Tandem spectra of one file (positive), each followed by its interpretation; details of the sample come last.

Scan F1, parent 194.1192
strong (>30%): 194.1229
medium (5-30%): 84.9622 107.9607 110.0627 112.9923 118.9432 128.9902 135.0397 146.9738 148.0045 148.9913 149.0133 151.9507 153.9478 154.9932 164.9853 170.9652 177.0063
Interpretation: Reads as inorganic or metal-containing ion. A better scan would help confirm this. Retention time: 2.7 min.

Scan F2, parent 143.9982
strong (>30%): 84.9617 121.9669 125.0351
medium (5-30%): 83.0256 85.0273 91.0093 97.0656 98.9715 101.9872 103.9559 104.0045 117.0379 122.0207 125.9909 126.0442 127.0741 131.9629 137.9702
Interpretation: Best ion formula, uncertain: C3H8Cl2NO+. This ion alone may not settle the call. Some main peaks are unassigned, so the spectrum may be mixed. Retention time: 3.2 min.

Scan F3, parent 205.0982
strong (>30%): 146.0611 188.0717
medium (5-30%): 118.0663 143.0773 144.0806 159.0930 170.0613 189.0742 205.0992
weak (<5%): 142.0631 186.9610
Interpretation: Likely Tryptophan, NC(Cc1c[nH]c2ccccc12)C(=O)O (C11H12N2O2, [M+H]+). Likely class: Indoles and derivatives. A better scan would help confirm this. Retention time: 2.9 min.
Ranked candidates for C11H12N2O2 [M+H]+: Tryptophan, NC(Cc1c[nH]c2ccccc12)C(=O)O, p=84%; none of these, p=16%

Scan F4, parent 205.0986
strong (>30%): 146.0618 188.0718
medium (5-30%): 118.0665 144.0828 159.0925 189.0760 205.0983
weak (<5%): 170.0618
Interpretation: Likely Tryptophan, NC(Cc1c[nH]c2ccccc12)C(=O)O (C11H12N2O2, [M+H]+). Retention time: 3.1 min.
Ranked candidates for C11H12N2O2 [M+H]+: Tryptophan, NC(Cc1c[nH]c2ccccc12)C(=O)O, p=84%; none of these, p=16%

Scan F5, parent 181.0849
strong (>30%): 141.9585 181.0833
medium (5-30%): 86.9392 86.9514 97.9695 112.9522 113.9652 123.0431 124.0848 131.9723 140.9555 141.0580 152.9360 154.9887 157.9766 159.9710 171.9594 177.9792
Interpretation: Reads as inorganic or metal-containing ion. A better scan would help confirm this. Retention time: 2.9 min.

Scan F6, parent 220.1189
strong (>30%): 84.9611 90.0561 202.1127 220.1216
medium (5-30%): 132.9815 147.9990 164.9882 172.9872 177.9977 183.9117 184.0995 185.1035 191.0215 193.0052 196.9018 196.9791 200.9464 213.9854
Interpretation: Mass differences fit 2 H2O to 184.0995. Fragments with one fitting formula: 90.0561 C3H8NO2+. Retention time: 2.8 min.

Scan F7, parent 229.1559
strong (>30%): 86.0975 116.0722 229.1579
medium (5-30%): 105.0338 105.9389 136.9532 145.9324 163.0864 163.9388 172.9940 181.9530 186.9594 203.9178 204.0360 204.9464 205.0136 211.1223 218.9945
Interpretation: Best ion formula, uncertain: C11H21N2O3+. Likely class: Carboxylic acids and derivatives. Retention time: 3.3 min.
Ranked candidates for C11H20N2O3 [M+H]+: H-Ile-Pro-OH, CCC(C)C(N)C(=O)N1CCCC1C(=O)O, p=7%; Leucylproline, CC(C)CC(N)C(=O)N1CCCC1C(=O)O, p=5%; none of these, p=88%

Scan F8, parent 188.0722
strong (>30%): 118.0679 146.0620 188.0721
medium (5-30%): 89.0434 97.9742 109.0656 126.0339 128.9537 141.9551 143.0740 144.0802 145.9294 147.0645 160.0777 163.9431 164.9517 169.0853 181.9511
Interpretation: Mass differences fit CO to 160.0777, C2H2O to 146.0620. Fragments with one fitting formula: 109.0656 C7H9O+. Retention time: 2.9 min.

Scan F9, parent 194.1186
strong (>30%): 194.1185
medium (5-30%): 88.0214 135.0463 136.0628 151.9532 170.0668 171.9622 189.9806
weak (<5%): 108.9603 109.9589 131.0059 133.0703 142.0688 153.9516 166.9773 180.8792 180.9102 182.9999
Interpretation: Best ion formula, uncertain: C11H16NO2+. A better scan would help confirm this. Retention time: 2.9 min.

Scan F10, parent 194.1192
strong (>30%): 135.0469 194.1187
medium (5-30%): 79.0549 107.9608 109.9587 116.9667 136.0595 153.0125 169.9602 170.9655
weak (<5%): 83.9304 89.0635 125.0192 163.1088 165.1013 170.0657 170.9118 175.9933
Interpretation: Reads as inorganic or metal-containing ion. A better scan would help confirm this. Retention time: 2.9 min.

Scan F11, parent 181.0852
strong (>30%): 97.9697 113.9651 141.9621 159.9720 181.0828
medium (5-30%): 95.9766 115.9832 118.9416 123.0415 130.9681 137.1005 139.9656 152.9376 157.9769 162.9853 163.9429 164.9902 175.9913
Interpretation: Reads as inorganic or metal-containing ion. Retention time: 2.7 min.

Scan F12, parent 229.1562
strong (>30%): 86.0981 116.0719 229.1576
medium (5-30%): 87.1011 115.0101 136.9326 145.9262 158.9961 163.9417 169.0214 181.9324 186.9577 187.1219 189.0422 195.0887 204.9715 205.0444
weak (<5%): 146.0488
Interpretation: C11H21N2O3+; most likely C11H20N2O3 as [M+H]+. No structure assigned. Likely class: Carboxylic acids and derivatives. A better scan would help confirm this. Retention time: 3.3 min.
Ranked candidates for C11H20N2O3 [M+H]+: H-Ile-Pro-OH, CCC(C)C(N)C(=O)N1CCCC1C(=O)O, p=17%; Leucylproline, CC(C)CC(N)C(=O)N1CCCC1C(=O)O, p=13%; none of these, p=70%

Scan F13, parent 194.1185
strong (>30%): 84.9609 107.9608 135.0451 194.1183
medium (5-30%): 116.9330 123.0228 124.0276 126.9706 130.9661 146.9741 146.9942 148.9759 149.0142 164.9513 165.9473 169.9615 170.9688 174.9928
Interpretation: Best ion formula, uncertain: C11H16NO2+. A better scan would help confirm this. Some main peaks are unassigned, so the spectrum may be mixed. Retention time: 2.7 min.

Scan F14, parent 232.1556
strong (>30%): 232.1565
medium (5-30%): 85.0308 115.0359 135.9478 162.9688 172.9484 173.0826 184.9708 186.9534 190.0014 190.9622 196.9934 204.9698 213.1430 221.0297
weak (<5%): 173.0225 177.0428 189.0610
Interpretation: Best ion formula, uncertain: C11H22NO4+. A better scan would help confirm this. Retention time: 2.8 min.

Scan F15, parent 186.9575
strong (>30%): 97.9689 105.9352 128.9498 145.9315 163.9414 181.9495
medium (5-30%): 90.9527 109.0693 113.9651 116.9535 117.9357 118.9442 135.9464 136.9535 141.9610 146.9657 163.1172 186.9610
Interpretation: Reads as inorganic or metal-containing ion. Retention time: 3.4 min.

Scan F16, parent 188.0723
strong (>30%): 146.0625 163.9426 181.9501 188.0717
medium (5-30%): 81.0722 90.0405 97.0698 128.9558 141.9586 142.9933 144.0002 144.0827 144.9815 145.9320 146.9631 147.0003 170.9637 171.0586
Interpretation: Mass differences fit C2H2O to 146.0625, CO2 to 144.0827. Fragments with one fitting formula: 144.0827 C10H10N+. Retention time: 2.9 min.

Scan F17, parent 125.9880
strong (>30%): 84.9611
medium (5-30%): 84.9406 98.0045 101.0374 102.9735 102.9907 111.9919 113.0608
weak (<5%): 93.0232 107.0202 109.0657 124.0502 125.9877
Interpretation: Reads as inorganic or metal-containing ion. Retention time: 3.4 min.

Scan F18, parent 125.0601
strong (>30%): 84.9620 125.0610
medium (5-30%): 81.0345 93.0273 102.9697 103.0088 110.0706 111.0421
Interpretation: Best ion formula, uncertain: C7H9O2+. May be an in-source fragment. Some main peaks are unassigned, so the spectrum may be mixed. Retention time: 3.4 min.

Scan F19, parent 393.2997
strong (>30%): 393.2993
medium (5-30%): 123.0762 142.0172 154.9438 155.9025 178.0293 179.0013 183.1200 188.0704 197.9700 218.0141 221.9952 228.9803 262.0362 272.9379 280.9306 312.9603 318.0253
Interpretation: Best ion formula, uncertain: C22H42NaO4+. This ion alone may not settle the call. Retention time: 2.9 min.

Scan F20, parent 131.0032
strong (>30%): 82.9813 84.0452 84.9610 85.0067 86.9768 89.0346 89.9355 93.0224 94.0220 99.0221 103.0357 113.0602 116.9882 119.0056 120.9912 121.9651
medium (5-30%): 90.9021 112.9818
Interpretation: Mass differences fit C2H6O to 84.9610. Retention time: 3.4 min.

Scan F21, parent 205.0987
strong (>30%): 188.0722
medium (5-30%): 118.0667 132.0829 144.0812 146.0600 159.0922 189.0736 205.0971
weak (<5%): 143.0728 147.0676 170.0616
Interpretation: Likely Tryptophan, NC(Cc1c[nH]c2ccccc12)C(=O)O (C11H12N2O2, [M+H]+). Likely class: Indoles and derivatives. Retention time: 2.9 min.
Ranked candidates for C11H12N2O2 [M+H]+: Tryptophan, NC(Cc1c[nH]c2ccccc12)C(=O)O, p=84%; none of these, p=16%

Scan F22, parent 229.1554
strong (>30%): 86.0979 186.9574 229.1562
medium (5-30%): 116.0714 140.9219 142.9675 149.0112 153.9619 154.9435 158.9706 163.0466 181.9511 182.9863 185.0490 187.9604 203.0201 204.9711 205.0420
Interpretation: The ion is C11H21N2O3+. A better scan would help confirm this. Some main peaks are unassigned, so the spectrum may be mixed. Retention time: 3.2 min.

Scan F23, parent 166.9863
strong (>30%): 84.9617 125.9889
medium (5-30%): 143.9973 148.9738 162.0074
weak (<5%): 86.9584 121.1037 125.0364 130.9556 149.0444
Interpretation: Reads as inorganic or metal-containing ion. Retention time: 2.7 min.

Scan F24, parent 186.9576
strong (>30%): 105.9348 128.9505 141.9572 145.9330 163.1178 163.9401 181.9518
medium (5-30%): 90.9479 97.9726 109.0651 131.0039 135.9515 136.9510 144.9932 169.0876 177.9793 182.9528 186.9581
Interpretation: Reads as inorganic or metal-containing ion. Retention time: 3.4 min.

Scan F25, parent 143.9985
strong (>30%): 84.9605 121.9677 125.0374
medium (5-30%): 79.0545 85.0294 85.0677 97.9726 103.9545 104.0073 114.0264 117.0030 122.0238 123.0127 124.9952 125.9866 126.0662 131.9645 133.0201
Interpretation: Reads as inorganic or metal-containing ion. A better scan would help confirm this. Retention time: 3.2 min.

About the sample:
Source: Mus musculus
Mass spectrometer: maXis 4G
Preparation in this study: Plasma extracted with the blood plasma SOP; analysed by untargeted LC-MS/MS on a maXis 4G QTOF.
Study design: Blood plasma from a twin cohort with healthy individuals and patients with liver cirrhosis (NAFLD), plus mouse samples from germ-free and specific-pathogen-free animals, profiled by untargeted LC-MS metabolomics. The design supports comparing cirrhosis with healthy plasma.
Sample metadata: group: germ-free mouse
Dataset: Nobel twin study blood plasma
Accession: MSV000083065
